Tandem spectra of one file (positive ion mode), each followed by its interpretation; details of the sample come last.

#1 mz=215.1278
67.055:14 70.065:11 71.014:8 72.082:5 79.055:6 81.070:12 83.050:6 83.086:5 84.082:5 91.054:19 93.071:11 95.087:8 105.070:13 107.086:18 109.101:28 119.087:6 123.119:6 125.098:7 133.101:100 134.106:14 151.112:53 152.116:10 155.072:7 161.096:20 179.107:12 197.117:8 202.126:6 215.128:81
Neutral losses: 2 H2O to 179.107, 3 H2O to 161.096, CH2O2 + H2O to 151.112. By mass alone: 109.101 C8H13+, 107.086 C8H11+, 95.087 C7H11+, 93.071 C7H9+, 84.082 C5H10N+, 83.086 C6H11+, 83.050 C5H7O+, 81.070 C6H9+, 79.055 C6H7+, 72.082 C4H10N+, 71.014 C3H3O2+, 70.065 C4H8N+, 67.055 C5H7+. tR 2.6 min.

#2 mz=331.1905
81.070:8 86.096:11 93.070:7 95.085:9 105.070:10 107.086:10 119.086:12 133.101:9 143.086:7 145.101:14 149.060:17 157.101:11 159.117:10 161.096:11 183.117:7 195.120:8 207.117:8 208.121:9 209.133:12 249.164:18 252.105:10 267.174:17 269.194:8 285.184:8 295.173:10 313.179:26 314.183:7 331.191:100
Neutral losses: H2O to 313.179, CH2O2 to 285.184, CH2O2 + H2O to 267.174. By mass alone: 159.117 C12H15+, 157.101 C12H13+, 145.101 C11H13+, 143.086 C11H11+, 133.101 C10H13+, 119.086 C9H11+, 107.086 C8H11+, 105.070 C8H9+, 95.085 C7H11+, 93.070 C7H9+, 86.096 C5H12N+, 81.070 C6H9+. tR 2.6 min.

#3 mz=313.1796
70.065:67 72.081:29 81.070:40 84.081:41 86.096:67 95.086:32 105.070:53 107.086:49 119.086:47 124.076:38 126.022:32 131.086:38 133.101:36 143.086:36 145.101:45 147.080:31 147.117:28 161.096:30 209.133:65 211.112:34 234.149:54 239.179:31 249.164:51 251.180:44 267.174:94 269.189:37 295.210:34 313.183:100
Neutral losses: CO2 to 269.189, CH2O2 to 267.174, CH2O2 + H2O to 249.164, C2H2O3 to 239.179. By mass alone: 147.117 C11H15+, 145.101 C11H13+, 143.086 C11H11+, 133.101 C10H13+, 131.086 C10H11+, 119.086 C9H11+, 107.086 C8H11+, 105.070 C8H9+, 95.086 C7H11+, 86.096 C5H12N+, 84.081 C5H10N+, 81.070 C6H9+, 72.081 C4H10N+, 70.065 C4H8N+. tR 2.7 min.

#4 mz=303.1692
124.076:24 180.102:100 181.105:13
Tentative composition C17H23N2O3+. tR 2.7 min.
Peak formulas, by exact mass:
  124.076 C7H10NO+
  180.102 C10H14NO2+

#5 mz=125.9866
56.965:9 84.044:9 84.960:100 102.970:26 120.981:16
Probably not a sample metabolite as such: calcium adduct ion, CaC3H4NO2+. tR 2.7 min.

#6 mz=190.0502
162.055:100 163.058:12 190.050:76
[M+H]+ of C10H7NO3, probably Kynurenic acid, O=C(O)c1cc(=O)c2ccccc2[nH]1. Class: Quinolines and derivatives. tR 2.7 min.
Candidates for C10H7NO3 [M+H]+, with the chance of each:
  Kynurenic acid, O=C(O)c1cc(=O)c2ccccc2[nH]1 0.79
  8-hydroxy-2-quinolinecarboxylic acid, O=C(O)c1ccc2cccc(O)c2n1 0.05
  none of these 0.16
Peak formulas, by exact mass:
  162.055 C9H8NO2+
  190.050 precursor

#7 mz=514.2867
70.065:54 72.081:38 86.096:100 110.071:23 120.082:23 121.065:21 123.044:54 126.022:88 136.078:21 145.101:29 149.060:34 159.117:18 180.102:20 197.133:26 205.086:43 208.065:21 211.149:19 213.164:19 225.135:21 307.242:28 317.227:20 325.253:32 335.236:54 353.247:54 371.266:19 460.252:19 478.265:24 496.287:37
Tentatively CC(CCC(=O)NCCS(=O)(=O)O)C1CCC2C3C(O)CC4CC(O)CCC4(C)C3CC(=O)C12C or a related isomer (C26H43NO7S, [M+H]+). Class: Steroids and steroid derivatives. This scan alone may not settle the call. tR 2.7 min.
Candidates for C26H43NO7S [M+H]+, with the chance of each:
  CC(CCC(=O)NCCS(=O)(=O)O)C1CCC2C3C(O)CC4CC(O)CCC4(C)C3CC(=O)C12C 0.40
  CC(CCC(=O)NCCS(=O)(=O)O)C1CC(O)C2C3CCC4CC(O)CCC4(C)C3CC(=O)C12C (in silico) 0.03
  none of these 0.57
Peak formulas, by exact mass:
  70.065 C4H8N+
  72.081 C4H10N+
  86.096 C5H12N+
  121.065 C8H9O+
  123.044 C7H7O2+
  126.022 C2H8NO3S+
  145.101 C11H13+
  149.060 C9H9O2+
  159.117 C12H15+
  180.102 C10H14NO2+
  197.133 C15H17+
  205.086 C12H13O3+
  208.065 C7H14NO4S+
  211.149 C16H19+
  213.164 C16H21+
  225.135 C12H19NO3+•
  307.242 C23H31+
  317.227 C24H29+
  325.253 C23H33O+
  335.236 C24H31O+
  353.247 C24H33O2+
  460.252 C26H38NO4S+
  478.265 C26H40NO5S+

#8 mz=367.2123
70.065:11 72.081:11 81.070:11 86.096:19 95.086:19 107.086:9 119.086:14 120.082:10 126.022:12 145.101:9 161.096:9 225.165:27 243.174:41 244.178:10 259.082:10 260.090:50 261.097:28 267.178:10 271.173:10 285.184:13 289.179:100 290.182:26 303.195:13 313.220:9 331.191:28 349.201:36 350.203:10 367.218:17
Neutral losses: H2O to 349.201, 2 H2O to 331.191, CH2O2 + H2O to 303.195. By mass alone: 145.101 C11H13+, 119.086 C9H11+, 107.086 C8H11+, 95.086 C7H11+, 86.096 C5H12N+, 81.070 C6H9+, 72.081 C4H10N+, 70.065 C4H8N+. tR 2.7 min.

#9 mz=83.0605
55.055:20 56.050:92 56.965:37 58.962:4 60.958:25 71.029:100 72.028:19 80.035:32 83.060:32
Ion formula C4H7N2+; adduct and structure open. This scan alone may not settle the call. Some main peaks are unassigned, so the spectrum may be mixed. tR 2.8 min.

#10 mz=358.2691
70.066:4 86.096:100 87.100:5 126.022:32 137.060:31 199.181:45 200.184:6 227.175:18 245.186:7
Ion C18H36N3O4+, likely [M+H]+ of C18H35N3O4; structure open. tR 2.8 min.
Candidates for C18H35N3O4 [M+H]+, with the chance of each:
  Leu-leu-leu, CC(C)CC(N)C(=O)NC(CC(C)C)C(=O)NC(CC(C)C)C(=O)O 0.15
  Ile-Ile-Ile, CCC(C)C(N)C(=O)NC(C(=O)NC(C(=O)O)C(C)CC)C(C)CC 0.04
  none of these 0.81
Peak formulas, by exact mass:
  70.066 C4H8N+
  86.096 C5H12N+
  137.060 C8H9O2+
  199.181 C11H23N2O+
  227.175 C12H23N2O2+
  245.186 C12H25N2O3+

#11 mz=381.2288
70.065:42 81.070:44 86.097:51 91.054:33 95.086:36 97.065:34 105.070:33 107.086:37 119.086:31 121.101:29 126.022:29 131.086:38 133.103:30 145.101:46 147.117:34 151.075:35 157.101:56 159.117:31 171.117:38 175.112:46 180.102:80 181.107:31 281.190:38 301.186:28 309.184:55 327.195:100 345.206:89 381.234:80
Candidate ion formulas, none certain: C22H29N4O2+ (score 0.53, explains 100%). The first would be C22H28N4O2 as [M+H]+. Assuming C22H29N4O2+: assigned ions: 345.206 C22H25N4+, 281.190 C20H25O+, 180.102 C10H14NO2+, 175.112 C12H15O+, 171.117 C13H15+, 159.117 C12H15+, 157.101 C12H13+, 151.075 C9H11O2+, 147.117 C11H15+, 145.101 C11H13+, 131.086 C10H11+, 121.101 C9H13+, 119.086 C9H11+, 107.086 C8H11+, 105.070 C8H9+, 97.065 C6H9O+, 95.086 C7H11+, 91.054 C7H7+, 86.097 C5H12N+, 81.070 C6H9+, 70.065 C4H8N+. tR 2.8 min.

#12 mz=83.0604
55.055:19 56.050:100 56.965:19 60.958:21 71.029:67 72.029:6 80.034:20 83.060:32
Ion formula C4H7N2+; adduct and structure open. This scan alone may not settle the call. tR 3.0 min.

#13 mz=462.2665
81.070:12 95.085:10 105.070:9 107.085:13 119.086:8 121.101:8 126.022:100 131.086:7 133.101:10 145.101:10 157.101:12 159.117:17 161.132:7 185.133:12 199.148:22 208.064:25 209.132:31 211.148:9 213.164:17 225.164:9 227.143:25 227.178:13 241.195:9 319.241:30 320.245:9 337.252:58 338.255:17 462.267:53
Tentative composition C26H40NO4S+. tR 3.0 min.
Peak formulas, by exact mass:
  81.070 C6H9+
  95.085 C7H11+
  105.070 C8H9+
  107.085 C8H11+
  119.086 C9H11+
  121.101 C9H13+
  126.022 C2H8NO3S+
  131.086 C10H11+
  133.101 C10H13+
  145.101 C11H13+
  157.101 C12H13+
  159.117 C12H15+
  161.132 C12H17+
  185.133 C14H17+
  199.148 C15H19+
  208.064 C7H14NO4S+
  209.132 C16H17+
  211.148 C16H19+
  213.164 C16H21+
  225.164 C17H21+
  227.143 C16H19O+
  227.178 C17H23+
  241.195 C18H25+
  319.241 C24H31+
  337.252 C24H33O+
  462.267 precursor

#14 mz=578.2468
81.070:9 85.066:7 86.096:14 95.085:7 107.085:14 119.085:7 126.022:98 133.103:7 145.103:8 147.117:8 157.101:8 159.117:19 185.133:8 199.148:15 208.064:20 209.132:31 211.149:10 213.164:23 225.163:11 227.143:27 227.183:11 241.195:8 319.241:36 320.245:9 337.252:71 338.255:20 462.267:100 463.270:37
Tentatively 3-Sulfocholyltaurine, CC(CCC(=O)NCCS(=O)(=O)O)C1CCC2C3C(O)CC4CC(OS(=O)(=O)O)CCC4(C)C3CC(O)C12C or a related isomer (C26H45NO10S2, [M+H-H2O]+). Class: Steroids and steroid derivatives. tR 3.1 min.
Candidates, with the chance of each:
  3-Sulfocholyltaurine, CC(CCC(=O)NCCS(=O)(=O)O)C1CCC2C3C(O)CC4CC(OS(=O)(=O)O)CCC4(C)C3CC(O)C12C as [M+H-H2O]+ 0.20
  CC(CCC(=O)NCCS(=O)(=O)O)C1CCC2C3C(OS(=O)(=O)O)CC4CC(O)CCC4(C)C3CC(O)C12C as [M+H-H2O]+ 0.07
  CC(CCC(=O)NCCS(=O)(=O)O)C1CCC2C3C(O)C=C4CC(OS(=O)(=O)O)CCC4(C)C3CCC12C as [M+H]+ 0.06
  none of these 0.67
Peak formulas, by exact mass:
  81.070 C6H9+
  85.066 C5H9O+
  86.096 C5H12N+
  95.085 C7H11+
  107.085 C8H11+
  119.085 C9H11+
  126.022 C2H8NO3S+
  147.117 C11H15+
  157.101 C12H13+
  159.117 C12H15+
  185.133 C14H17+
  199.148 C15H19+
  208.064 C7H14NO4S+
  209.132 C16H17+
  211.149 C16H19+
  213.164 C16H21+
  225.163 C17H21+
  227.143 C16H19O+
  227.183 C14H27S+
  241.195 C18H25+
  319.241 C24H31+
  337.252 C24H33O+
  462.267 C22H40NO9+

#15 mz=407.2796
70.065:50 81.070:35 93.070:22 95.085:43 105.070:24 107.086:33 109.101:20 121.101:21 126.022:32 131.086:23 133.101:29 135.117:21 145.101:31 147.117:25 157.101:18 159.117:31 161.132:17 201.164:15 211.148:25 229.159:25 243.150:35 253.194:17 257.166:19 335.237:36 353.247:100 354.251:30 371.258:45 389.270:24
Neutral losses: H2O to 389.270, 2 H2O to 371.258, 3 H2O to 353.247. By mass alone: 161.132 C12H17+, 159.117 C12H15+, 157.101 C12H13+, 147.117 C11H15+, 145.101 C11H13+, 135.117 C10H15+, 133.101 C10H13+, 131.086 C10H11+, 121.101 C9H13+, 109.101 C8H13+, 107.086 C8H11+, 105.070 C8H9+, 95.085 C7H11+, 93.070 C7H9+, 81.070 C6H9+, 70.065 C4H8N+. tR 3.1 min.

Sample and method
Source: Mus musculus
Instrument: Q-Exactive
Study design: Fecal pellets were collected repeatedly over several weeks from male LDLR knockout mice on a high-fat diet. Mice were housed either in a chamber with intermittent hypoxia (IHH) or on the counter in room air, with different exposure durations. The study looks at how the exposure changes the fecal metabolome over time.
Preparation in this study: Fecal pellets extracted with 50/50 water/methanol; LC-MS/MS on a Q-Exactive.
Extract: 50/50 water/methanol
Setting: On counter
Material: feces
Dose: 8 weeks
Cage: 4
Latitude and longitude as deposited: 32.84 N, 117.26 W
Treatment: room air control
Time: collection 5
Genotype: LDLR knockout
Medium: high-fat diet
Study: Mouse Fecal Metabolites
